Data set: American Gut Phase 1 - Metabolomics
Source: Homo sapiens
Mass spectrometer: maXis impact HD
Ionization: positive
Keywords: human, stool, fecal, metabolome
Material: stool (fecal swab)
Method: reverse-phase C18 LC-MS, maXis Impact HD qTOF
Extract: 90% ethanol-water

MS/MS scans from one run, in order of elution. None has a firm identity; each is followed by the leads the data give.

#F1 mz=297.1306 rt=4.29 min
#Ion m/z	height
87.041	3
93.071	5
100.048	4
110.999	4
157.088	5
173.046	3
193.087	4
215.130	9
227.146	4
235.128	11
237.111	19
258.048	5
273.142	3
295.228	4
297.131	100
Tentative composition C13H22NaO6+. A better scan would help confirm this.

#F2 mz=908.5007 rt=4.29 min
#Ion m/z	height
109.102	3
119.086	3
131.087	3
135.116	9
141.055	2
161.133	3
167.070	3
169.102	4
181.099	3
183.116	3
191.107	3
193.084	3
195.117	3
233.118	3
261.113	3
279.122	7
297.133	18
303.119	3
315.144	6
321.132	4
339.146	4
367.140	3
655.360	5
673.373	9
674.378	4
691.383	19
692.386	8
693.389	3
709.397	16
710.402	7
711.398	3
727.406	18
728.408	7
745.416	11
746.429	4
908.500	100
Ion formula C47H74NO16+; adduct and structure open. Confidence 1.00.
Assigned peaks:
109.102: C8H13+
119.086: C9H11+
135.116: C10H15+
141.055: C7H9O3+
161.133: C12H17+
167.070: C9H11O3+
169.102: C13H13+
183.116: C14H15+
191.107: C12H15O2+
195.117: C15H15+
233.118: C14H17O3+
261.113: C15H17O4+
279.122: C15H19O5+
297.133: C15H21O6+
315.144: C15H23O7+
321.132: C17H21O6+
339.146: C20H21NO4+•
367.140: C18H23O8+
709.397: C34H61O15+
745.416: C41H61O12+
908.500: C47H74NO16+ precursor

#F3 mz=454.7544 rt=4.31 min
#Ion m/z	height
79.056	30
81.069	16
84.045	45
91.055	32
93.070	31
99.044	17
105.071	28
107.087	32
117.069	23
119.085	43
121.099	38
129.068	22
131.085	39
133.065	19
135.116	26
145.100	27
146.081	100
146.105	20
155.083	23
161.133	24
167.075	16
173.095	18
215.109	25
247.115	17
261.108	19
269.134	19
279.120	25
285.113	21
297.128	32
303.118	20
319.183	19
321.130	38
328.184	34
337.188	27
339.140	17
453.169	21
By mass alone: 161.133 C12H17+, 146.081 C6H12NO3+, 145.100 C11H13+, 135.116 C10H15+, 131.085 C10H11+, 119.085 C9H11+, 117.069 C9H9+, 105.071 C8H9+, 99.044 C5H7O2+, 93.070 C7H9+, 81.069 C6H9+.

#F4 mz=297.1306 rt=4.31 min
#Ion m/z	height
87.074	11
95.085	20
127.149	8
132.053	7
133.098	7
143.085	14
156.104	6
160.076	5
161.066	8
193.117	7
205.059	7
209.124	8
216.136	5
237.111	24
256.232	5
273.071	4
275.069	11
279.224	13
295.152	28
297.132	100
Ion formula C13H22NaO6+; adduct and structure open. A better scan would help confirm this.

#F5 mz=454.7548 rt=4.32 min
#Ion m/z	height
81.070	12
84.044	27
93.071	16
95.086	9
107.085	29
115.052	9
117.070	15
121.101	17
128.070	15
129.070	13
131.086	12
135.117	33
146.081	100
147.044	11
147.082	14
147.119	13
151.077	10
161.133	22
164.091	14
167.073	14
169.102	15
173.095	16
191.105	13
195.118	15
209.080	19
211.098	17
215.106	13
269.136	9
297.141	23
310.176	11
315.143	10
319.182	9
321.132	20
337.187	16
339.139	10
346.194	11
By mass alone: 169.102 C13H13+, 146.081 C6H12NO3+, 135.117 C10H15+, 129.070 C10H9+, 121.101 C9H13+, 117.070 C9H9+, 107.085 C8H11+, 95.086 C7H11+, 84.044 C4H6NO+, 81.070 C6H9+. Often a marker: 84.044 (glutamate or glutamine fragment); isomers are possible.

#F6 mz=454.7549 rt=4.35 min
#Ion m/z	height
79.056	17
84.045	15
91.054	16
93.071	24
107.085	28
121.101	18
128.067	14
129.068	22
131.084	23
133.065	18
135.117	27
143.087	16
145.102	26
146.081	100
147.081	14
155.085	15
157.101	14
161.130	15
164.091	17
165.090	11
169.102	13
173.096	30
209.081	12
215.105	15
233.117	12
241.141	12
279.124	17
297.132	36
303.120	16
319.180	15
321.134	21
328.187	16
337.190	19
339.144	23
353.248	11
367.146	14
By mass alone: 157.101 C12H13+, 155.085 C12H11+, 146.081 C6H12NO3+, 145.102 C11H13+, 135.117 C10H15+, 121.101 C9H13+, 107.085 C8H11+, 91.054 C7H7+, 84.045 C4H6NO+. Often a marker: 91.054 (benzyl or tropylium), 84.045 (glutamate or glutamine fragment); isomers are possible.

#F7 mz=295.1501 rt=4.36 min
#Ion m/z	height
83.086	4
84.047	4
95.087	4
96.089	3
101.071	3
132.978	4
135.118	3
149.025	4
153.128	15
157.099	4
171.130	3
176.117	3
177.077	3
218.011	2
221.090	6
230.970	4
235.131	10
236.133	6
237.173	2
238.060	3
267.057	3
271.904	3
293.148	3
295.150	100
Tentative composition C14H24NaO5+. A better scan would help confirm this.

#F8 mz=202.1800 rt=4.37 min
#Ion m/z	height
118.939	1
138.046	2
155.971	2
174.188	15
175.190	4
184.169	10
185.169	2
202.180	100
Ion formula C11H24NO2+; adduct and structure open. A better scan would help confirm this.

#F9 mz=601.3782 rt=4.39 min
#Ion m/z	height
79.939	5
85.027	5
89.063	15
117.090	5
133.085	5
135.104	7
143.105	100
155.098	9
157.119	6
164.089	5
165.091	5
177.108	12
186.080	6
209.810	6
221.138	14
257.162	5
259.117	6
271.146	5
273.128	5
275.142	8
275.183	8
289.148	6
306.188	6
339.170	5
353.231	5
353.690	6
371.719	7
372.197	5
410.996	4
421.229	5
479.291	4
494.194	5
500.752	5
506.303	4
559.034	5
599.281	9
Tentative composition C28H57O13+. A better scan would help confirm this. Confidence 0.82.
Assigned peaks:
117.090: C6H13O2+
143.105: C8H15O2+
165.091: C10H13O2+
221.138: C10H21O5+
259.117: C12H19O6+
271.146: C21H19+
273.128: C20H17O+
275.142: C20H19O+

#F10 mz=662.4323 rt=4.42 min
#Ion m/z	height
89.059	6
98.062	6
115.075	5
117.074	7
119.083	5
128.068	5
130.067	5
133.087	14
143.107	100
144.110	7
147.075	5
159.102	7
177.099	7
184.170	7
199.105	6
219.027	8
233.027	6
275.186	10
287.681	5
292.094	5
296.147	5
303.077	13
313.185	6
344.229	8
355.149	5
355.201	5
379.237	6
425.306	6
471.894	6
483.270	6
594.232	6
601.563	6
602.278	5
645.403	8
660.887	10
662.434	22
Tentative composition C30H64NO14+. Confidence 0.58.
Assigned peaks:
89.059: C4H9O2+
115.075: C6H11O2+
143.107: C8H15O2+
159.102: C8H15O3+
184.170: C11H22NO+
219.027: C11H7O5+
275.186: C14H27O5+
296.147: C15H22NO5+
313.185: C13H29O8+
645.403: C30H61O14+
662.434: C30H64NO14+ precursor

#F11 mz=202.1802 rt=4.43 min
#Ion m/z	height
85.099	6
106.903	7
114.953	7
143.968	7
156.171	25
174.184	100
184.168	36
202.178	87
Mass differences fit CO to 174.184. By mass alone: 174.184 C10H24NO+.

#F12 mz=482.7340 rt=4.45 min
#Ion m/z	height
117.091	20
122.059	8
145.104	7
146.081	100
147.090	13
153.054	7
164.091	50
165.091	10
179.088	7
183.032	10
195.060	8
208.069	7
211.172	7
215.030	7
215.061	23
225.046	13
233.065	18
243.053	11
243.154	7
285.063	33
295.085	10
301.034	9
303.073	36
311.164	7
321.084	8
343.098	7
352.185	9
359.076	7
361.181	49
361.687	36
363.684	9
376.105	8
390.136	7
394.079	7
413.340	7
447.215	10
By mass alone: 165.091 C10H13O2+, 146.081 C6H12NO3+, 117.091 C6H13O2+.

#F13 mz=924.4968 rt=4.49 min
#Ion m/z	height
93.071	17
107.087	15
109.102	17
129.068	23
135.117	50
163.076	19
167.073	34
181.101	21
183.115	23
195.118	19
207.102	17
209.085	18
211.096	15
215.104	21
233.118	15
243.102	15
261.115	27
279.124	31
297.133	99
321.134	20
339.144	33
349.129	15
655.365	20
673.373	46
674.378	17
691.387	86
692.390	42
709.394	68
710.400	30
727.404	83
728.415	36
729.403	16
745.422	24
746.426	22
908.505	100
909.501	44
Likely formula C47H73NO17 ([M+H]+, ion C47H74NO17+). Confidence 0.84.
Ranked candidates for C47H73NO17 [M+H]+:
CC1C=CC=CC=CC=CC=CC=CC=CC(OC2OC(C)C(O)C(N)C2O)CC2OC(O)(CC(O)C(O)CCC(O)CC(O)CC(O)CC(=O)OC(C)C(C)C1O)CC(O)C2C(=O)O: 0.18
AmBiosone, CC1C=CC=CC=CC=CC=CC=CC=CC(OC2OC(C)C(O)C(N)C2O)CC2OC(O)(CC(O)CC(O)CCC(O)C(O)CC(O)CC(=O)OC(C)C(C)C1O)CC(O)C2C(=O)O: 0.15
Amphotericin B, CC1C=CC=CC=CC=CC=CC=CC=CC(OC2OC(C)C(O)C(N)C2O)CC2OC(O)(CC(O)CC(O)C(O)CCC(O)CC(O)CC(=O)OC(C)C(C)C1O)CC(O)C2C(=O)O: 0.11
CC1C=CC=CCCC=CC=CC=CC=CC(OC2OC(C)C(O)C(N)C2O)CC2OC(O)(CC(=O)C2C(=O)O)CC(O)C(O)CCC(O)CC(O)CC(O)CC(=O)OC(C)C(C)C1O: 0.08
CC1C=CC=CC=CC=CC=CC=CC=CC(OC2OC(C)C(O)C(N)C2O)CC2OC(CC(O)C2C(=O)O)C(O)C(O)CC(O)C(O)CCC(O)CC(O)CC(=O)OC(C)C(C)C1O: 0.04
none of these: 0.44
Assigned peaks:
135.117: C10H15+
163.076: C10H11O2+
167.073: C12H9N+•
181.101: C14H13+
195.118: C15H15+
207.102: C12H15O3+
211.096: C11H15O4+
233.118: C14H17O3+
243.102: C15H15O3+
261.115: C18H15NO+•
279.124: C15H19O5+
297.133: C15H21O6+
321.134: C17H21O6+
339.144: C17H23O7+
655.365: C34H55O12+
691.387: C34H59O14+
727.404: C41H59O11+
728.415: C44H58NO8+
729.403: C37H61O14+
745.422: C34H65O17+
746.426: C44H60NO9+

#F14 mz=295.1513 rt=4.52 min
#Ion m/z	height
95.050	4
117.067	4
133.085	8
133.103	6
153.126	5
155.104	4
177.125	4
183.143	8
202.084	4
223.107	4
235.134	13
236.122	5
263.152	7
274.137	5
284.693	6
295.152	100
Tentative composition C14H24NaO5+. A better scan would help confirm this.

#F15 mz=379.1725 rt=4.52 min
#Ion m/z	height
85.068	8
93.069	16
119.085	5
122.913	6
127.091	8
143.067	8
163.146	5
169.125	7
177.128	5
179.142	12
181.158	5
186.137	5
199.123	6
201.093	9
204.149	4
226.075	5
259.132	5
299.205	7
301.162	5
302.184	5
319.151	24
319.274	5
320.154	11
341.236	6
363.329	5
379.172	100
Tentative composition C18H28NaO7+. Confidence 0.67.
Assigned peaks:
93.069: C7H9+
119.085: C9H11+
143.067: C5H12NaO3+
177.128: C12H17O+
179.142: C12H19O+
181.158: C12H21O+
259.132: C16H19O3+
319.151: C16H24NaO5+
379.172: C18H28NaO7+ precursor

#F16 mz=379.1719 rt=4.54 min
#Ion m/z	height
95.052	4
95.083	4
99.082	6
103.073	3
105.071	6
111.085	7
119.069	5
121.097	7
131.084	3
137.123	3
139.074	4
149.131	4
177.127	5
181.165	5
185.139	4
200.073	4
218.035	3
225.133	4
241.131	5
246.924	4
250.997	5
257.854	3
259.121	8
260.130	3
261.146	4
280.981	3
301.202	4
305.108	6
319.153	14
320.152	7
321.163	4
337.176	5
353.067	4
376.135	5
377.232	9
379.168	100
By mass alone: 149.131 C11H17+, 121.097 C4H13N2O2+, 119.069 C5H11O3+, 105.071 C8H9+.
